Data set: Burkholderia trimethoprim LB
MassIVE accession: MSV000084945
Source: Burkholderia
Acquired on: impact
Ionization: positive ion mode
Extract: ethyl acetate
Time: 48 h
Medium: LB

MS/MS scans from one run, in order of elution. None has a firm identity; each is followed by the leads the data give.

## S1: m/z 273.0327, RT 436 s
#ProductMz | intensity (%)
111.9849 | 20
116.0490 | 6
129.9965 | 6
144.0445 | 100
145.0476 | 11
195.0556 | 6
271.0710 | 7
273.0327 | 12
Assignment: Likely Indolokine A5, O=C(O)c1csc(C(=O)c2c[nH]c3ccccc23)n1 (C13H8N2O3S, [M+H]+). Confidence 0.73.
Annotated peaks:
  273.0327 C13H9N2O3S+ precursor
  195.0556 C12H7N2O+
  144.0445 C9H6NO+ (piece *C(=O)c1c[nH]c2ccccc12)
  129.9965 C4H4NO2S+ (piece *c1nc(C(=O)O)cs1)
  116.0490 C8H6N+ (piece *c1c[nH]c2ccccc12)
  111.9849 C4H2NOS+
Candidates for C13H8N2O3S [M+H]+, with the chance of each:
  0.73 Indolokine A5, O=C(O)c1csc(C(=O)c2c[nH]c3ccccc23)n1
  0.03 1H-indole-3-carbonyl 1,3-thiazole-4-carboxylate, O=C(OC(=O)c1c[nH]c2ccccc12)c1cscn1
  0.24 none of these

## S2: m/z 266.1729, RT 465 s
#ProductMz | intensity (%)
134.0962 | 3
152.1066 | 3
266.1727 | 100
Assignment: Likely formula C13H25NO3 ([M+Na]+, ion C13H25NNaO3+). This ion alone may not settle the call. Confidence 0.83.
Annotated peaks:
  266.1727 C13H25NNaO3+ precursor
  152.1066 C9H14NO+
  134.0962 C9H12N+

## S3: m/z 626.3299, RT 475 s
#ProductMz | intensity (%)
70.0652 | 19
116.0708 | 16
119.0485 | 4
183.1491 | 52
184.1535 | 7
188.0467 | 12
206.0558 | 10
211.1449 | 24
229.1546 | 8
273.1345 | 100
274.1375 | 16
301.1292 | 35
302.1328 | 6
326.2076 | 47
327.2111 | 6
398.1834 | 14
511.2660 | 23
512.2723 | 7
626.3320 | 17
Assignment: Likely formula C31H43N7O7 ([M+H]+, ion C31H44N7O7+). Confidence 0.75.
Annotated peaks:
  626.3320 C31H44N7O7+ precursor
  511.2660 C26H35N6O5+
  273.1345 C14H17N4O2+
  229.1546 C11H21N2O3+
  211.1449 C11H19N2O2+
  206.0558 C9H8N3O3+
  188.0467 C11H8O3+•
  183.1491 C10H19N2O+
  119.0485 C8H7O+
  116.0708 C5H10NO2+
  70.0652 C4H8N+

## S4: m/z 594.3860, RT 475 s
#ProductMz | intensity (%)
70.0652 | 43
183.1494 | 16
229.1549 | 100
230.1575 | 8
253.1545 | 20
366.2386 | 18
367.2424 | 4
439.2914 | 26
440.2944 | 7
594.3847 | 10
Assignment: Likely formula C30H51N5O7 ([M+H]+, ion C30H52N5O7+). Confidence 0.88.
Annotated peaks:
  594.3847 C30H52N5O7+ precursor
  439.2914 C22H39N4O5+
  366.2386 C19H32N3O4+
  253.1545 C13H21N2O3+
  229.1549 C11H21N2O3+
  183.1494 C10H19N2O+
  70.0652 C4H8N+

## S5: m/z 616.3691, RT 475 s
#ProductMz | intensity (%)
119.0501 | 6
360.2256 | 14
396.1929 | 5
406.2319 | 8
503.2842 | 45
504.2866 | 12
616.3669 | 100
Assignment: Likely formula C30H51N5O7 ([M+Na]+, ion C30H51N5NaO7+). This ion alone may not settle the call. Confidence 0.82.
Annotated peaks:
  616.3669 C30H51N5NaO7+ precursor
  360.2256 C18H31N3NaO3+

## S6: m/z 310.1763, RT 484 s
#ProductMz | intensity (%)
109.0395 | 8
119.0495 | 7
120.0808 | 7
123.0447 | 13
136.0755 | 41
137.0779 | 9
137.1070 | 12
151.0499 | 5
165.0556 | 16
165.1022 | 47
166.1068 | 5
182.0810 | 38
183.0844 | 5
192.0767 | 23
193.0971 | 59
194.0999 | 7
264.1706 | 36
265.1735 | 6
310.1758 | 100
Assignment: Likely formula C15H23N3O4 ([M+H]+, ion C15H24N3O4+). This scan alone may not settle the call. Confidence 0.90.
Annotated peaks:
  310.1758 C15H24N3O4+ precursor
  264.1706 C14H22N3O2+
  193.0971 C10H13N2O2+
  192.0767 C9H10N3O2+
  182.0810 C9H12NO3+
  165.1022 C9H13N2O+
  151.0499 C7H7N2O2+
  137.1070 C8H13N2+
  136.0755 C8H10NO+
  123.0447 C7H7O2+
  120.0808 C8H10N+
  119.0495 C8H7O+
  109.0395 C5H5N2O+

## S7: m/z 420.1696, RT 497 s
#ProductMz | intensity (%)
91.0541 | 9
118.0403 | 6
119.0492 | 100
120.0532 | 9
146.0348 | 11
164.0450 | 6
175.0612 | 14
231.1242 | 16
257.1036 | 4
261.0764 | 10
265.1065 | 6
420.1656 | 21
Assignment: Fragments with one fitting formula: 91.0541 C7H7+. Formula: undetermined. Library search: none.

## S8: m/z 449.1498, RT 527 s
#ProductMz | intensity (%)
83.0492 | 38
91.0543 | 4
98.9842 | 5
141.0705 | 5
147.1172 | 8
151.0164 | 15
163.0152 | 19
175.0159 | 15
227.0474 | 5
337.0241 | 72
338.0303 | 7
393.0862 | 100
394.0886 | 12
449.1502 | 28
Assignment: Tentatively CC(C)(C)c1ccc(OP2(=O)OCC3(COP(=O)(O)OC3)CO2)c(C(C)(C)C)c1 (C19H30O8P2, [M+H]+). Confidence 0.55.
Annotated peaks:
  449.1502 C19H31O8P2+ precursor
  393.0862 C15H23O8P2+
  337.0241 C11H15O8P2+
  227.0474 C10H12O4P+
  175.0159 C6H8O4P+
  163.0152 C5H8O4P+
  147.1172 C11H15+
  141.0705 C11H9+
  98.9842 H4O4P+
  91.0543 C7H7+
  83.0492 C5H7O+
Candidates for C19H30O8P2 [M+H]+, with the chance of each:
  0.55 CC(C)(C)c1ccc(OP2(=O)OCC3(COP(=O)(O)OC3)CO2)c(C(C)(C)C)c1
  0.45 none of these

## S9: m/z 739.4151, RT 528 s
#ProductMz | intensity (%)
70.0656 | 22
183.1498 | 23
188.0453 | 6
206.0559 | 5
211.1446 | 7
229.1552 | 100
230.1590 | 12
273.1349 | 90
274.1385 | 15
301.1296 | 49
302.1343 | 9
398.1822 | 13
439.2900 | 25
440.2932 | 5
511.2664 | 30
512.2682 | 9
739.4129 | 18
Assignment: Likely formula C37H54N8O8 ([M+H]+, ion C37H55N8O8+). Confidence 0.84.
Annotated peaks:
  739.4129 C37H55N8O8+ precursor
  439.2900 C22H39N4O5+
  301.1296 C15H17N4O3+
  273.1349 C14H17N4O2+
  229.1552 C11H21N2O3+
  211.1446 C11H19N2O2+
  206.0559 C9H8N3O3+
  188.0453 C9H6N3O2+
  183.1498 C10H19N2O+
  70.0656 C4H8N+

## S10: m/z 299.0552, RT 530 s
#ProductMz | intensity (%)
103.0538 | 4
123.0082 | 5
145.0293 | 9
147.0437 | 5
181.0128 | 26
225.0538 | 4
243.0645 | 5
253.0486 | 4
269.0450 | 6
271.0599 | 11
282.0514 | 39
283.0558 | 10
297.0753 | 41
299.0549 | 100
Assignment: Likely formula C16H10O6 ([M+H]+, ion C16H11O6+). Confidence 0.99.
Annotated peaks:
  299.0549 C16H11O6+ precursor
  282.0514 C16H10O5+•
  271.0599 C15H11O5+
  269.0450 C15H9O5+
  253.0486 C15H9O4+
  243.0645 C14H11O4+
  225.0538 C14H9O3+
  181.0128 C8H5O5+
  147.0437 C9H7O2+
  103.0538 C8H7+
Candidates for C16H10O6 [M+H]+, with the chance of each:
  0.27 Irisone B, O=c1c(-c2ccccc2O)coc2cc3c(c(O)c12)OCO3
  0.10 Irilone, O=c1c(-c2ccc(O)cc2)coc2cc3c(c(O)c12)OCO3
  0.06 O=c1cc(-c2ccccc2O)oc2cc3c(c(O)c12)OCO3 (in silico)
  0.57 none of these

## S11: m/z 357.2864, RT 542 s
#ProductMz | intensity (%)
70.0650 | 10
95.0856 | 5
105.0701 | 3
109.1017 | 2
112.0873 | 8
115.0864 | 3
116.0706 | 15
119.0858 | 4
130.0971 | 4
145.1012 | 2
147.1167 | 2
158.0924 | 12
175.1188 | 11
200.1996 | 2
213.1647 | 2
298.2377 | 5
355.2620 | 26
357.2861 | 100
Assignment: The ion is C18H37N4O3+. Confidence 1.00.
Annotated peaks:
  357.2861 C18H37N4O3+ precursor
  298.2377 C17H32NO3+
  175.1188 C6H15N4O2+
  158.0924 C6H12N3O2+
  147.1167 C11H15+
  145.1012 C11H13+
  130.0971 C5H12N3O+
  119.0858 C9H11+
  116.0706 C5H10NO2+
  115.0864 C5H11N2O+
  112.0873 C5H10N3+
  109.1017 C8H13+
  105.0701 C8H9+
  95.0856 C7H11+
  70.0650 C4H8N+

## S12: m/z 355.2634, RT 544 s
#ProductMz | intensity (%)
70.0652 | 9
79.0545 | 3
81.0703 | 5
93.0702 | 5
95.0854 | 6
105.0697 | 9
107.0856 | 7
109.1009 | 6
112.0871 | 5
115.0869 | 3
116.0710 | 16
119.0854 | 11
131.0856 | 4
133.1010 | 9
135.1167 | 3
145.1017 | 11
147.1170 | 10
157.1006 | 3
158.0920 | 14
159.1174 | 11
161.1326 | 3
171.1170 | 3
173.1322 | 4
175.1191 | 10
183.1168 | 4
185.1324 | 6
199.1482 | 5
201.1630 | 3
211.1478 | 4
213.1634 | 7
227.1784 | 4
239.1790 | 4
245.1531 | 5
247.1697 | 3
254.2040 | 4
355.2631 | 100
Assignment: Fragments with one fitting formula: 173.1322 C13H17+, 171.1170 C13H15+, 161.1326 C12H17+, 159.1174 C12H15+, 157.1006 C12H13+, 147.1170 C11H15+, 145.1017 C11H13+, 135.1167 C10H15+, 133.1010 C10H13+, 131.0856 C10H11+, 119.0854 C9H11+, 116.0710 C5H10NO2+, 115.0869 C5H11N2O+, 109.1009 C8H13+, 107.0856 C8H11+, 105.0697 C8H9+, 95.0854 C7H11+, 93.0702 C7H9+, 81.0703 C6H9+, 79.0545 C6H7+, 70.0652 C4H8N+. Formula: undetermined. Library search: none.

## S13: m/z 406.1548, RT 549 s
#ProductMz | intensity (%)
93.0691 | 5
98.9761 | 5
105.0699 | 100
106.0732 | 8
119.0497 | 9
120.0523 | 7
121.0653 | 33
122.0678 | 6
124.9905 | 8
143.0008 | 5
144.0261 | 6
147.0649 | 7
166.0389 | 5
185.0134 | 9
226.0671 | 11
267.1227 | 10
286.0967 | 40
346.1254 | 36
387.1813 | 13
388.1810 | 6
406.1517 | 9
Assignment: Fragments with one fitting formula: 121.0653 C8H9O+, 105.0699 C8H9+, 93.0691 C7H9+. Formula: undetermined. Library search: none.

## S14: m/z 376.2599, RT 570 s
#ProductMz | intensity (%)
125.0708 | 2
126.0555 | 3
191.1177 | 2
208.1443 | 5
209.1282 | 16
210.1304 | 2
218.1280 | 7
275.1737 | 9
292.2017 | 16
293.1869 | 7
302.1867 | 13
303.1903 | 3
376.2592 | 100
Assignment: Likely CC(C)(C)C(=O)Nc1cc(NC(=O)C(C)(C)C)cc(NC(=O)C(C)(C)C)c1 (C21H33N3O3, [M+H]+). Confidence 0.71.
Annotated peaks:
  376.2592 C21H34N3O3+ precursor
  302.1867 C17H24N3O2+
  293.1869 C16H25N2O3+
  292.2017 C16H26N3O2+ (piece *Nc1cc(NC(=O)C(C)(C)C)cc(NC(=O)C(C)(C)C)c1)
  218.1280 C12H16N3O+
  209.1282 C11H17N2O2+
  208.1443 C11H18N3O+
  191.1177 C11H15N2O+
  126.0555 C6H8NO2+
  125.0708 C6H9N2O+
Candidates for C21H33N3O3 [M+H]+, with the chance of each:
  0.71 CC(C)(C)C(=O)Nc1cc(NC(=O)C(C)(C)C)cc(NC(=O)C(C)(C)C)c1
  0.29 none of these

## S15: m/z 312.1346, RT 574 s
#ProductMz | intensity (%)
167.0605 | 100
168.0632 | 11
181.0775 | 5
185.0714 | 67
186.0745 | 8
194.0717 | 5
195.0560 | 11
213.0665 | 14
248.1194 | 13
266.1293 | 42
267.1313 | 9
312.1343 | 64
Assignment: Tentatively CC(C)C(NC(=O)c1cc2c(cn1)[nH]c1ccccc12)C(=O)O (C17H17N3O3, [M+H]+). Confidence 0.58.
Annotated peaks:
  312.1343 C17H18N3O3+ precursor
  266.1293 C16H16N3O+
  213.0665 C12H9N2O2+
  195.0560 C12H7N2O+
  194.0717 C12H8N3+
  185.0714 C11H9N2O+
  167.0605 C11H7N2+
Candidates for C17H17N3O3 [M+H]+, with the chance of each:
  0.58 CC(C)C(NC(=O)c1cc2c(cn1)[nH]c1ccccc12)C(=O)O
  0.05 CC(C)C(NC(=O)c1nccc2c1[nH]c1ccccc12)C(=O)O (in silico)
  0.37 none of these

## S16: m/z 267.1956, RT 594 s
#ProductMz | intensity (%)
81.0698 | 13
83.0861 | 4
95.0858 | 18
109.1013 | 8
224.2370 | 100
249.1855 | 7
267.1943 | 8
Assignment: Ion formula probably C16H27O3+. The call may need more than this one scan. Some main peaks are unassigned, so the spectrum may be mixed.
